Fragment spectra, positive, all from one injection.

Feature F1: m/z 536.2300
76.018,6
76.022,44 <C2H6NS+>
81.035,5 <C5H5O+>
93.080,4
95.050,6 <C6H7O+>
98.892,3
116.018,7
130.051,6 <C5H8NO3+>
144.013,9
153.135,4
162.022,64 <C5H8NO3S+>
166.160,4
179.048,100 <C5H11N2O3S+>
193.125,22
194.130,5
204.067,5 <C11H10NO3+>
211.136,25 <C15H17N+•>
233.063,22
255.229,4
279.109,4
308.091,85 <C10H18N3O6S+>
309.098,5 <C15H17O7+>
Result: Ion C22H38N3O10S+, likely [M+H]+ of C22H37N3O10S; structure open. Class: Carboxylic acids and derivatives. Retention time: 2.4 min.

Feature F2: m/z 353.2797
81.071,2
84.082,39
96.081,3
123.118,4
127.123,18 <C7H15N2+>
133.102,3
145.051,2
163.041,8
202.109,3
278.213,14 <C17H28NO2+>
279.197,3
292.232,10
306.246,3
308.901,5
310.240,3
318.247,2
324.258,3
335.233,6
335.269,100 <C20H35N2O2+>
336.278,25 <C20H36N2O2+•>
337.261,2
353.280,79 <C20H37N2O3+ (precursor)>
Result: Ion C20H37N2O3+, likely [M+H]+ of C20H36N2O3; structure open. Retention time: 2.6 min.

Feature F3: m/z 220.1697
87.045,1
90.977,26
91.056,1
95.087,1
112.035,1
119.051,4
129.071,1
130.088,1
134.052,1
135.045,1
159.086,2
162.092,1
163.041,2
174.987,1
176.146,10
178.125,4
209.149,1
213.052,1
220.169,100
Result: Best ion formula, uncertain: C14H22NO+. This spectrum alone may not be enough to confirm it. Retention time: 2.7 min.

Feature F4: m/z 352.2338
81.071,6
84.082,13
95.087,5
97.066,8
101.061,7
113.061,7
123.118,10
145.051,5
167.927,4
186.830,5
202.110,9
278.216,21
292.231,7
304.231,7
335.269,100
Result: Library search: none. No confident formula. By mass alone: 101.061 C5H9O2+, 84.082 C5H10N+, 81.071 C6H9+. Retention time: 2.7 min.

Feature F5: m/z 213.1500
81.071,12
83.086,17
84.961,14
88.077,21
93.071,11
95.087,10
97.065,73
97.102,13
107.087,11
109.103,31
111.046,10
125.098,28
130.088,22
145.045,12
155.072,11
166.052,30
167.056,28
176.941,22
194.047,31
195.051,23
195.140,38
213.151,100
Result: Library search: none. No confident formula. Neutral losses: H2O to 195.140. By mass alone: 107.087 C8H11+, 97.065 C6H9O+, 93.071 C7H9+, 83.086 C6H11+. Retention time: 2.9 min.

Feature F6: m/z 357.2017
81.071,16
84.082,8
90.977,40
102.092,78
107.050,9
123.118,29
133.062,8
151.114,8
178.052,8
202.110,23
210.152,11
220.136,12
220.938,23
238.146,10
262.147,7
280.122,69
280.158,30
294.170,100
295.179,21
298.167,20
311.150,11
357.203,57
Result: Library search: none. No confident formula. By mass alone: 107.050 C7H7O+, 102.092 C5H12NO+, 81.071 C6H9+. Retention time: 3.0 min.

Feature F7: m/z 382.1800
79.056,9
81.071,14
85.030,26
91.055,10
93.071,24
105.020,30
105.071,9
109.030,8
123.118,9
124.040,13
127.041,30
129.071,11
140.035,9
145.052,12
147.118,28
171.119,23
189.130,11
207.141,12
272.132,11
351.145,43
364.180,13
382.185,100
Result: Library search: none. No confident formula. By mass alone: 140.035 C6H6NO3+, 129.071 C10H9+, 105.071 C8H9+. Retention time: 3.2 min.

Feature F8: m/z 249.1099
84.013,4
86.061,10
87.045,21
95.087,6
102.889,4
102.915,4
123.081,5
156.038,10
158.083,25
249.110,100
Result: The ion is C12H18NaO4+. Another ion of the same compound would help confirm this. Retention time: 3.4 min.

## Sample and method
Species: Zea mays
Instrument: Q-Exactive
Study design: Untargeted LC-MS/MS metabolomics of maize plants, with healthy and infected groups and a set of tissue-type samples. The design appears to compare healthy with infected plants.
Method: Q-Exactive LC-MS/MS
Health: healthy
Data set: 3D-Maize I
MassIVE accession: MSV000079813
